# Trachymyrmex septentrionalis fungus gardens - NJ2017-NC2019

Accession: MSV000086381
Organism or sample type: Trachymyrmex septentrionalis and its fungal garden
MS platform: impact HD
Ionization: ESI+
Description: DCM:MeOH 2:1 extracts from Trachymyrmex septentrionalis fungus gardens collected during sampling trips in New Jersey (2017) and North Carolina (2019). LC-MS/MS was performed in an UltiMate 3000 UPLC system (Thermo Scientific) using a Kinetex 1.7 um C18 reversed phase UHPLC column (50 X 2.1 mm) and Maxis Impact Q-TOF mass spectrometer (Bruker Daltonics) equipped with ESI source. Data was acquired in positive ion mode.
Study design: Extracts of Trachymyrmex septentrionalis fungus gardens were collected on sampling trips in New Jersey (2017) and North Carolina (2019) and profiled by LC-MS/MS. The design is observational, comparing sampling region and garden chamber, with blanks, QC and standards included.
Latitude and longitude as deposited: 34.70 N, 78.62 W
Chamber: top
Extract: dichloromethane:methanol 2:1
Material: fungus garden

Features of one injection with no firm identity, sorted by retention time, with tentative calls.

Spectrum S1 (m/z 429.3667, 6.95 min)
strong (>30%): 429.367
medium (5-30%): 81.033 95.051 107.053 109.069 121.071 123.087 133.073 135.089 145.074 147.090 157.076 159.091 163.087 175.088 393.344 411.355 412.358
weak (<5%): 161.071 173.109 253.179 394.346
Precursor loses H2O to 411.355, 2 H2O to 393.344. Small ions: 157.076 C10H9N2+, 81.033 C5H5O+.

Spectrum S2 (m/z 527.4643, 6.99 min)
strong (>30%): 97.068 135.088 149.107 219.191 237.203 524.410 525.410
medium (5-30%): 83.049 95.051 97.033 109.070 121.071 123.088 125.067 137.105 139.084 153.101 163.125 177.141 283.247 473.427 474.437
Small ions: 83.049 C5H7O+.

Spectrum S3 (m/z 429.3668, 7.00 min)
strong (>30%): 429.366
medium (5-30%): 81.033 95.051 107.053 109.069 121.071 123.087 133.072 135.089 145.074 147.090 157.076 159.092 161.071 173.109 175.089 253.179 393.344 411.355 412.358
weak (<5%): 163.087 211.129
Precursor loses H2O to 411.355, 2 H2O to 393.344. Small ions: 159.092 C10H11N2+, 157.076 C10H9N2+, 81.033 C5H5O+. Commonly read as 159.092 (tryptophan immonium), though other structures fit.

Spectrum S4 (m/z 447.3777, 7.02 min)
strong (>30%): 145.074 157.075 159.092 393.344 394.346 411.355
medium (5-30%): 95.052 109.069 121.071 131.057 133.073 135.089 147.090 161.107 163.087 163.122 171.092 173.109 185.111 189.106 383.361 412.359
Precursor loses 2 H2O to 411.355, 3 H2O to 393.344, CH2O2 + H2O to 383.361. Small ions: 161.107 C10H13N2+, 159.092 C10H11N2+. Commonly read as 159.092 (tryptophan immonium), though other structures fit.

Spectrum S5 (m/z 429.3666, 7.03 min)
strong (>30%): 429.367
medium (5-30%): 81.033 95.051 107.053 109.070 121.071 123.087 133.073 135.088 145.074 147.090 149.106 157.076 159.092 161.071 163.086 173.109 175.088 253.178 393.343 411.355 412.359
Precursor loses H2O to 411.355. Small ions: 163.086 C9H11N2O+, 159.092 C10H11N2+, 157.076 C10H9N2+, 81.033 C5H5O+. Commonly read as 159.092 (tryptophan immonium), though other structures fit.

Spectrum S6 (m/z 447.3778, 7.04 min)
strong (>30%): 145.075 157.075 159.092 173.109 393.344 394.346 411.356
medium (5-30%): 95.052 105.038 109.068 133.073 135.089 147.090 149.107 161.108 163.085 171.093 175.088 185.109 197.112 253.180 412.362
Precursor loses 2 H2O to 411.356, 3 H2O to 393.344. Small ions: 159.092 C10H11N2+, 149.107 C9H13N2+. Commonly read as 159.092 (tryptophan immonium), though other structures fit.

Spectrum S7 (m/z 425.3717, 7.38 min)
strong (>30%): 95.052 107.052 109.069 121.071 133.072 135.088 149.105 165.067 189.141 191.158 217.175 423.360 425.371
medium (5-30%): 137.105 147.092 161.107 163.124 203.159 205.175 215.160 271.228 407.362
Small ions: 161.107 C10H13N2+, 147.092 C9H11N2+.

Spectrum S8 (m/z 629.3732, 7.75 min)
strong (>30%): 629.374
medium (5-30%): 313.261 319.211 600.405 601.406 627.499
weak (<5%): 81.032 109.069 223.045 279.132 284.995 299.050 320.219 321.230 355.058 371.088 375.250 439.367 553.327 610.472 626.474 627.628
Ion formula probably C38H55NaO4P+. This ion alone may not settle the call.

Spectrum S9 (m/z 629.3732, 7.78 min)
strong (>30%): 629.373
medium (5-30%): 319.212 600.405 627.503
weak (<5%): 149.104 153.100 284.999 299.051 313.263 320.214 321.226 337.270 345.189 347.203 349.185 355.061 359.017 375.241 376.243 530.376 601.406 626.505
Ion formula probably C38H55NaO4P+. This ion alone may not settle the call.

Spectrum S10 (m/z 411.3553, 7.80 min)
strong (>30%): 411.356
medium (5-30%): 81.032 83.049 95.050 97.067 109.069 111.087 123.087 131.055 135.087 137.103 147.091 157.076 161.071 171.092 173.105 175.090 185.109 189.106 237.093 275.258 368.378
Small ions: 157.076 C10H9N2+, 147.091 C9H11N2+, 83.049 C5H7O+.

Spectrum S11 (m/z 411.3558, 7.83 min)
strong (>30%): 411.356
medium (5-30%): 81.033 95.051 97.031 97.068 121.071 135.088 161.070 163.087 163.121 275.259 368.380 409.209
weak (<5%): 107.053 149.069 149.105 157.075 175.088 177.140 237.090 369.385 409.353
Small ions: 81.033 C5H5O+.

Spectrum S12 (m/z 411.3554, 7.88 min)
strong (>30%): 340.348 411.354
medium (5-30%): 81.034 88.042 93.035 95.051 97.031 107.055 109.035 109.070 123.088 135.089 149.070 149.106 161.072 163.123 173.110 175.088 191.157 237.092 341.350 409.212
Small ions: 163.123 C10H15N2+.

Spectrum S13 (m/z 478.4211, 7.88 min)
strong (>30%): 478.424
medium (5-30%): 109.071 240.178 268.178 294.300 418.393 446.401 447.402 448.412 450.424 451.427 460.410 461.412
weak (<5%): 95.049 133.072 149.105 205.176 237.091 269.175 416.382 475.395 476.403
Precursor loses H2O to 460.410. Small ions: 95.049 C6H7O+.

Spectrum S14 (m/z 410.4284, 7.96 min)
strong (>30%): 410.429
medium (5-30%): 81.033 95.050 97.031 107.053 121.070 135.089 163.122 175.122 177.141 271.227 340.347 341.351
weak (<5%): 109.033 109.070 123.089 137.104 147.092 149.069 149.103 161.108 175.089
Small ions: 147.092 C9H11N2+, 81.033 C5H5O+.

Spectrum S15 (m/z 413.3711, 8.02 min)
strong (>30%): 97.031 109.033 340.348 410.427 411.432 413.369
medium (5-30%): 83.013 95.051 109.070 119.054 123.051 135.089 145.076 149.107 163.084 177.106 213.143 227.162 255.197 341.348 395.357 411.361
Small ions: 149.107 C9H13N2+, 145.076 C9H9N2+, 83.013 C4H3O2+.
